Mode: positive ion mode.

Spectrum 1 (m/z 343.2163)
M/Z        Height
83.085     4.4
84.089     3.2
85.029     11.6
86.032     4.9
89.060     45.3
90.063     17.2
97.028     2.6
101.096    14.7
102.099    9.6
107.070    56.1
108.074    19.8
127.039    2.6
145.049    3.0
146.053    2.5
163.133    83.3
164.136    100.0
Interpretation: Ion formula probably C14H32NO8+. The selected precursor is its M+1 isotope peak. Estimated probability 0.86. It comes off at 2.2 min.

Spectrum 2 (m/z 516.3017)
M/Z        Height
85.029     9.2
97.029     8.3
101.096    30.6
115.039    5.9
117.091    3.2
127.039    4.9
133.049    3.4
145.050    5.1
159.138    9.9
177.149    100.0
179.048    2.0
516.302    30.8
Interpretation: Likely formula C22H42O12 ([M+NH4]+, ion C22H46NO12+). Estimated probability 0.87. It comes off at 2.3 min.
Peak formulas, by exact mass: m/z 516.302 C22H46NO12+ (precursor); m/z 177.149 C9H21O3+; m/z 159.138 C9H19O2+; m/z 145.050 C6H9O4+; m/z 127.039 C6H7O3+; m/z 115.039 C5H7O3+; m/z 101.096 C6H13O+; m/z 97.029 C5H5O2+; m/z 85.029 C4H5O2+

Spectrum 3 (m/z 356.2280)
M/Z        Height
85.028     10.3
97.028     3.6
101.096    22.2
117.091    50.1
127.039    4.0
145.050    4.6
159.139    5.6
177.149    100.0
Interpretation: Likely formula C15H30O8 ([M+NH4]+, ion C15H34NO8+). Estimated probability 0.72. It comes off at 2.3 min.
Peak formulas, by exact mass: m/z 177.149 C9H21O3+ loss of C6H13NO5; m/z 159.139 C9H19O2+ loss of C6H15NO6; m/z 145.050 C6H9O4+; m/z 127.039 C6H7O3+; m/z 117.091 C6H13O2+; m/z 101.096 C6H13O+; m/z 85.028 C4H5O2+

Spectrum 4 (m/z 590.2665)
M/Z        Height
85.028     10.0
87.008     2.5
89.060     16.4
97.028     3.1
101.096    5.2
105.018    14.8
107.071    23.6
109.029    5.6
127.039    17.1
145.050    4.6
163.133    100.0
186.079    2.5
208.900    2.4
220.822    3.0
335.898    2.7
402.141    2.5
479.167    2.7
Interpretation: Ion formula probably C23H44NO16+. Estimated probability 0.51. It comes off at 2.5 min.
Peak formulas, by exact mass: m/z 163.133 C8H19O3+; m/z 145.050 C6H9O4+; m/z 127.039 C6H7O3+; m/z 109.029 C6H5O2+; m/z 107.071 C4H11O3+; m/z 105.018 C3H5O4+; m/z 101.096 C6H13O+; m/z 89.060 C4H9O2+; m/z 85.028 C4H5O2+

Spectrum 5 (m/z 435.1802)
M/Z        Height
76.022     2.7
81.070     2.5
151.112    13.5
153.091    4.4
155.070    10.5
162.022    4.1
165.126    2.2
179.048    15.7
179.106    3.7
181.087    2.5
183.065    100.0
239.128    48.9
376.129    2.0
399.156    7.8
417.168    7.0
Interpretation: By mass alone: 151.112 C10H15O+. Candidate ion formulas, none certain: C18H31N2O8S+, score 0.38. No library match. It comes off at 2.6 min.

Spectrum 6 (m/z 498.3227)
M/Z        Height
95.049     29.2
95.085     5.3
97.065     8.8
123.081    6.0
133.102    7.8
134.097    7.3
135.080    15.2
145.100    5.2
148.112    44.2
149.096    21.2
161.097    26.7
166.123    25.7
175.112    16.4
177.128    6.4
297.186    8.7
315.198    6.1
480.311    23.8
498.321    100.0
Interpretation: Ion formula probably C30H44NO5+. This ion alone may not settle the call. Estimated probability 0.79. It comes off at 3.2 min.
Peak formulas, by exact mass: m/z 498.321 C30H44NO5+ (precursor); m/z 480.311 C30H42NO4+ loss of H2O; m/z 297.186 C20H25O2+; m/z 177.128 C12H17O+; m/z 175.112 C12H15O+; m/z 166.123 C10H16NO+; m/z 149.096 C10H13O+; m/z 148.112 C10H14N+; m/z 145.100 C11H13+; m/z 135.080 C9H11O+; m/z 134.097 C9H12N+; m/z 133.102 C10H13+; m/z 123.081 C8H11O+; m/z 97.065 C6H9O+; m/z 95.085 C7H11+; m/z 95.049 C6H7O+

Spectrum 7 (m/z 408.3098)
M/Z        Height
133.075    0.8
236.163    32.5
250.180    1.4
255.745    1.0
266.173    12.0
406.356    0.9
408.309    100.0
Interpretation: Ion formula probably C22H43NNaO4+. This ion alone may not settle the call. Estimated probability 0.90. It comes off at 5.1 min.
Peak formulas, by exact mass: m/z 408.309 C22H43NNaO4+ (precursor); m/z 266.173 C13H25NNaO3+ loss of C9H18O; m/z 236.163 C12H23NNaO2+ loss of C10H20O2

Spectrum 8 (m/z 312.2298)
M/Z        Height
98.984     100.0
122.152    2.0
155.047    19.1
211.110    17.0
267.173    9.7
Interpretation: Likely formula C14H31O4P ([M+NH4]+, ion C14H35NO4P+). Likely class: Organic phosphoric acids and derivatives. Estimated probability 0.72. It comes off at 5.2 min.
Chance of each structure for C14H31O4P [M+NH4]+: dibutyl hexyl phosphate, CCCCCCOP(=O)(OCCCC)OCCCC 0.11; butyl ethyl octyl phosphate, CCCCCCCCOP(=O)(OCC)OCCCC 0.04; something else 0.85
Peak formulas, by exact mass: m/z 267.173 C12H28O4P+ loss of C2H7N; m/z 211.110 C8H20O4P+ loss of C6H15N; m/z 155.047 C4H12O4P+ loss of C10H23N; m/z 98.984 H4O4P+

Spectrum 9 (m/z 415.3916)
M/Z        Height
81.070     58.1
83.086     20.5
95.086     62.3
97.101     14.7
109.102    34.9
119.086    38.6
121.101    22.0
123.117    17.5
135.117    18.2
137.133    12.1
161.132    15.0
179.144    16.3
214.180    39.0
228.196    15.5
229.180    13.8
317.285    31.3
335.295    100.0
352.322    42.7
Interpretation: By mass alone: 161.132 C12H17+, 137.133 C10H17+, 135.117 C10H15+, 123.117 C9H15+, 121.101 C9H13+, 119.086 C9H11+, 109.102 C8H13+, 97.101 C7H13+, 95.086 C7H11+, 83.086 C6H11+, 81.070 C6H9+. No confident formula. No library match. It comes off at 5.3 min.

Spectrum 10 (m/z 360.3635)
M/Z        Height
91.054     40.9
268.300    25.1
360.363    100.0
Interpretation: [M]+ of C25H46N; a weak lead is Cetalkonium, CCCCCCCCCCCCCCCC[N+](C)(C)Cc1ccccc1 or something close to it. Likely class: Benzene and substituted derivatives. Estimated probability 0.67. It comes off at 5.3 min.
Chance of each structure for C25H46N [M]+: Cetalkonium, CCCCCCCCCCCCCCCC[N+](C)(C)Cc1ccccc1 0.67; something else 0.33
Peak formulas, by exact mass: m/z 360.363 C25H46N+ (precursor); m/z 268.300 C18H38N+ loss of C7H8; m/z 91.054 C7H7+

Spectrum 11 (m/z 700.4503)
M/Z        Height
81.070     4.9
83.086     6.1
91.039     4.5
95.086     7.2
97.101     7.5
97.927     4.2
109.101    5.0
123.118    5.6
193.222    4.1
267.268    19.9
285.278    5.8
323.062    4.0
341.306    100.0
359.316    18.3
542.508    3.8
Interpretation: Ion formula probably C33H66NO14+. It comes off at 5.3 min.
Peak formulas, by exact mass: m/z 359.316 C21H43O4+; m/z 341.306 C21H41O3+; m/z 267.268 C18H35O+; m/z 123.118 C9H15+; m/z 109.101 C8H13+; m/z 97.101 C7H13+; m/z 95.086 C7H11+; m/z 91.039 C3H7O3+; m/z 83.086 C6H11+; m/z 81.070 C6H9+

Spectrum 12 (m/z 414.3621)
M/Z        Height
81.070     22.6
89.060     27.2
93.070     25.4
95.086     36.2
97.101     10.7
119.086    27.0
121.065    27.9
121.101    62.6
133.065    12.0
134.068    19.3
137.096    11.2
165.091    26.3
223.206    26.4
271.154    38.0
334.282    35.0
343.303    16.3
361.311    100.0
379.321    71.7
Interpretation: By mass alone: 121.101 C9H13+, 121.065 C8H9O+, 119.086 C9H11+, 97.101 C7H13+, 95.086 C7H11+, 93.070 C7H9+, 89.060 C4H9O2+, 81.070 C6H9+. Possible markers: 89.060 (polyethylene glycol unit). No confident formula. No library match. It comes off at 5.4 min.

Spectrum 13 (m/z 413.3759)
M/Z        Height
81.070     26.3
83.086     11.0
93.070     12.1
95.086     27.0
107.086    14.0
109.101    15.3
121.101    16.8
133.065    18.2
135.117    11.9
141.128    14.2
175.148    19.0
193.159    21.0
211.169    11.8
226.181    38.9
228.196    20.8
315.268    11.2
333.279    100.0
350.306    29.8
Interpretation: By mass alone: 141.128 C9H17O+, 135.117 C10H15+, 121.101 C9H13+, 109.101 C8H13+, 107.086 C8H11+, 95.086 C7H11+, 93.070 C7H9+, 83.086 C6H11+, 81.070 C6H9+. No confident formula. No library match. It comes off at 5.4 min.

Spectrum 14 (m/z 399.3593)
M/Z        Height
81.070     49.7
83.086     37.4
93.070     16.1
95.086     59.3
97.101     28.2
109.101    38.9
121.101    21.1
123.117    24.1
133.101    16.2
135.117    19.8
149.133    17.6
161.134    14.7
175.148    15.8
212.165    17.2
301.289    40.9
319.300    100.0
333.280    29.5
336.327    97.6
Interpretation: Candidate ion formulas, none certain: C23H47N2O3+, score 0.61. If right, neutral C23H46N2O3, [M+H]+. If C23H47N2O3+: assigned ions: 336.327 C22H42NO+, 319.300 C22H39O+, 301.289 C22H37+, 212.165 C12H22NO2+, 175.148 C13H19+, 161.134 C12H17+, 149.133 C11H17+, 135.117 C10H15+, 133.101 C10H13+, 123.117 C9H15+, 121.101 C9H13+, 109.101 C8H13+, 97.101 C7H13+, 95.086 C7H11+, 93.070 C7H9+, 83.086 C6H11+, 81.070 C6H9+. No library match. It comes off at 5.5 min.

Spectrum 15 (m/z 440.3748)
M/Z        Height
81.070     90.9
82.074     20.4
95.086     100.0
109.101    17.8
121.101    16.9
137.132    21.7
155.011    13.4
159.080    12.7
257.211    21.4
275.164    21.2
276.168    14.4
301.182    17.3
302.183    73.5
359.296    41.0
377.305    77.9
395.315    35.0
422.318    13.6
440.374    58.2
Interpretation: Ion formula probably C26H50NO4+. Estimated probability 0.81. It comes off at 5.5 min.
Peak formulas, by exact mass: m/z 440.374 C26H50NO4+ (precursor); m/z 395.315 C24H43O4+ loss of C2H7N; m/z 377.305 C24H41O3+ loss of C2H9NO; m/z 359.296 C24H39O2+ loss of C2H11NO2; m/z 257.211 C15H29O3+ loss of C11H21NO; m/z 159.080 C11H11O+; m/z 137.132 C10H17+; m/z 121.101 C9H13+; m/z 109.101 C8H13+; m/z 95.086 C7H11+; m/z 81.070 C6H9+

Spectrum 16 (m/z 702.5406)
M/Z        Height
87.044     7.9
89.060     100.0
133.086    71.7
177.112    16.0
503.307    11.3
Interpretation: Likely formula C35H72O12 ([M+NH4]+, ion C35H76NO12+). Likely class: Organooxygen compounds. Estimated probability 0.87. It comes off at 5.5 min.
Chance of each structure for C35H72O12 [M+NH4]+: CCCCCCCCCCCCCOCCOCCOCCOCCOCCOCCOCCOCCOCCOCCOCCO 0.46; CC(C)CCCCCCCCCCOCCOCCOCCOCCOCCOCCOCCOCCOCCOCCOCCO 0.04; something else 0.50
Peak formulas, by exact mass: m/z 503.307 C22H47O12+ loss of C13H29N; m/z 177.112 C8H17O4+; m/z 133.086 C6H13O3+; m/z 89.060 C4H9O2+; m/z 87.044 C4H7O2+

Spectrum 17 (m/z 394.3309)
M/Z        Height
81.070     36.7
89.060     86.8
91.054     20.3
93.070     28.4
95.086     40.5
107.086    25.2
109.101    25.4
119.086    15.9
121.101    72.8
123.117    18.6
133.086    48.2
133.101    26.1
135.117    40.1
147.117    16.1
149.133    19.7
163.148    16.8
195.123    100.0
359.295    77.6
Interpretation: Likely formula C24H40O3 ([M+NH4]+, ion C24H44NO3+). This scan alone may not settle the call. Estimated probability 0.75. It comes off at 5.6 min.
Peak formulas, by exact mass: m/z 359.295 C24H39O2+ loss of H2O + NH3; m/z 163.148 C12H19+; m/z 149.133 C11H17+; m/z 147.117 C11H15+; m/z 135.117 C10H15+; m/z 133.101 C10H13+; m/z 123.117 C9H15+; m/z 121.101 C9H13+; m/z 119.086 C9H11+; m/z 109.101 C8H13+; m/z 107.086 C8H11+; m/z 95.086 C7H11+; m/z 93.070 C7H9+; m/z 91.054 C7H7+; m/z 81.070 C6H9+

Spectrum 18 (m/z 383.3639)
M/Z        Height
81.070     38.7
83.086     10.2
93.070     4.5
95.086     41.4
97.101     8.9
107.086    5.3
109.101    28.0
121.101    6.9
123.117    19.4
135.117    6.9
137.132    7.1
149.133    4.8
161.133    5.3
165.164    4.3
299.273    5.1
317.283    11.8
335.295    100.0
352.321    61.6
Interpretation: Mass differences fit CH5N to 352.321. By mass alone: 161.133 C12H17+, 137.132 C10H17+, 135.117 C10H15+, 123.117 C9H15+, 121.101 C9H13+, 109.101 C8H13+, 107.086 C8H11+, 97.101 C7H13+, 95.086 C7H11+, 83.086 C6H11+, 81.070 C6H9+. Candidate ion formulas, none certain: C23H47N2O2+, score 0.39. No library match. It comes off at 5.6 min.

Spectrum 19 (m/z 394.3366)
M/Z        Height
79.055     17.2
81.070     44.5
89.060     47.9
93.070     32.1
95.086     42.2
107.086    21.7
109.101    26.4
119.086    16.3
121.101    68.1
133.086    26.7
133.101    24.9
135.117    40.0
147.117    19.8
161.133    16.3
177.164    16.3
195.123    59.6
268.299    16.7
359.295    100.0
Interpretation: By mass alone: 161.133 C12H17+, 147.117 C11H15+, 135.117 C10H15+, 133.101 C10H13+, 133.086 C6H13O3+, 121.101 C9H13+, 119.086 C9H11+, 109.101 C8H13+, 107.086 C8H11+, 95.086 C7H11+, 93.070 C7H9+, 89.060 C4H9O2+, 81.070 C6H9+, 79.055 C6H7+. Possible markers: 133.086 (polyethylene glycol unit), 89.060 (polyethylene glycol unit). No confident formula. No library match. It comes off at 5.6 min.

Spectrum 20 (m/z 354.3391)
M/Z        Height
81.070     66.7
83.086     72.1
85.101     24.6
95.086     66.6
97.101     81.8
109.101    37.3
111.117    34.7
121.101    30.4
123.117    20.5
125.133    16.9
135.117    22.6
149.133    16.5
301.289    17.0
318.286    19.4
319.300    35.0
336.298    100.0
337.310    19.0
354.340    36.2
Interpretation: Ion formula C22H44NO2+; adduct and structure open. Estimated probability 0.96. It comes off at 5.7 min.
Peak formulas, by exact mass: m/z 354.340 C22H44NO2+ (precursor); m/z 337.310 C22H41O2+ loss of NH3; m/z 319.300 C22H39O+ loss of H2O + NH3; m/z 301.289 C22H37+ loss of 2 H2O + NH3; m/z 149.133 C11H17+; m/z 135.117 C10H15+; m/z 125.133 C9H17+; m/z 123.117 C9H15+; m/z 121.101 C9H13+; m/z 111.117 C8H15+; m/z 109.101 C8H13+; m/z 97.101 C7H13+; m/z 95.086 C7H11+; m/z 85.101 C6H13+; m/z 83.086 C6H11+; m/z 81.070 C6H9+

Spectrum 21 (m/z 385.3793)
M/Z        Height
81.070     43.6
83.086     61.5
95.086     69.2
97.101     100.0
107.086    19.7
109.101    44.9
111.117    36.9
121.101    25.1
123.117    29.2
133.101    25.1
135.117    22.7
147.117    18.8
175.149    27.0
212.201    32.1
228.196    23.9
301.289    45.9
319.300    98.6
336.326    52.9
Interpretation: By mass alone: 147.117 C11H15+, 135.117 C10H15+, 133.101 C10H13+, 123.117 C9H15+, 121.101 C9H13+, 111.117 C8H15+, 109.101 C8H13+, 107.086 C8H11+, 97.101 C7H13+, 95.086 C7H11+, 83.086 C6H11+, 81.070 C6H9+. Candidate ion formulas, none certain: C23H49N2O2+, score 0.37. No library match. It comes off at 5.7 min.

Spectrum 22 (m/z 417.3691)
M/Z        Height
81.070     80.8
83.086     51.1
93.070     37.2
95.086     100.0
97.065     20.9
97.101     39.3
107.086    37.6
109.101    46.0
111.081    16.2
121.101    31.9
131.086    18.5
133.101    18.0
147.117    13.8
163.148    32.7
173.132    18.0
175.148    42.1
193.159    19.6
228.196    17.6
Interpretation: Candidate ion formulas, none certain: C23H49N2O4+, score 0.66. If C23H49N2O4+: fragments: 228.196 C13H26NO2+, 193.159 C13H21O+, 175.148 C13H19+, 173.132 C13H17+, 163.148 C12H19+, 147.117 C11H15+, 133.101 C10H13+, 131.086 C10H11+, 121.101 C9H13+, 111.081 C7H11O+, 109.101 C8H13+, 107.086 C8H11+, 97.101 C7H13+, 97.065 C6H9O+, 95.086 C7H11+, 93.070 C7H9+, 83.086 C6H11+, 81.070 C6H9+. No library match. It comes off at 5.8 min.

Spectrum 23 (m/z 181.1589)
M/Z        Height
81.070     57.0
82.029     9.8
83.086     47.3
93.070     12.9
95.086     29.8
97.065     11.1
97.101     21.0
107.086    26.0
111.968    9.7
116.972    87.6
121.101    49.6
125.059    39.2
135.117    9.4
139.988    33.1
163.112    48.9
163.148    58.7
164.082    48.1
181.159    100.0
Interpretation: Ion formula C12H21O+; adduct and structure open. Estimated probability 0.93. It comes off at 5.8 min.
Peak formulas, by exact mass: m/z 181.159 C12H21O+ (precursor); m/z 163.148 C12H19+ loss of H2O; m/z 135.117 C10H15+ loss of C2H6O; m/z 121.101 C9H13+ loss of C3H8O; m/z 107.086 C8H11+ loss of C4H10O; m/z 97.101 C7H13+ loss of C5H8O; m/z 97.065 C6H9O+ loss of C6H12; m/z 95.086 C7H11+ loss of C5H10O; m/z 93.070 C7H9+ loss of C5H12O; m/z 83.086 C6H11+ loss of C6H10O; m/z 81.070 C6H9+ loss of C6H12O

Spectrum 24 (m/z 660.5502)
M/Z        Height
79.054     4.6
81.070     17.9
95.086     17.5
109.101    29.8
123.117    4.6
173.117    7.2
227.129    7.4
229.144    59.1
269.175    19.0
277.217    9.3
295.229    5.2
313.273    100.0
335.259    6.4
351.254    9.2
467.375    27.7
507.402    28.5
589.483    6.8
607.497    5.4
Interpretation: By mass alone: 109.101 C8H13+, 95.086 C7H11+, 81.070 C6H9+. No confident formula. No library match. It comes off at 5.9 min.

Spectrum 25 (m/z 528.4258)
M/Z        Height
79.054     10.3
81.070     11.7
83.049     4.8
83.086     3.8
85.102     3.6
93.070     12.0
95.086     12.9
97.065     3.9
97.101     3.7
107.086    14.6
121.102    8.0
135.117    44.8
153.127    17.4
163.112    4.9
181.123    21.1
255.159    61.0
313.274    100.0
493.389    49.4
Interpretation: Ion formula probably C30H58NO6+. It comes off at 6.0 min.
Peak formulas, by exact mass: m/z 493.389 C30H53O5+ loss of H2O + NH3; m/z 313.274 C19H37O3+; m/z 255.159 C14H23O4+; m/z 181.123 C11H17O2+; m/z 163.112 C11H15O+; m/z 153.127 C10H17O+; m/z 135.117 C10H15+; m/z 121.102 C9H13+; m/z 107.086 C8H11+; m/z 95.086 C7H11+; m/z 93.070 C7H9+; m/z 83.049 C5H7O+; m/z 81.070 C6H9+; m/z 79.054 C6H7+

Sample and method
Source: Cucumis melo
Acquired on: Q Exactive
Preparation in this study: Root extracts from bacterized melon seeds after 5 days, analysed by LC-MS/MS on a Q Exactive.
Sample metadata: time: 5 days; treatment: uninoculated control; material: seed root; setting: root position: mitad
Title: Bacterized roots 3
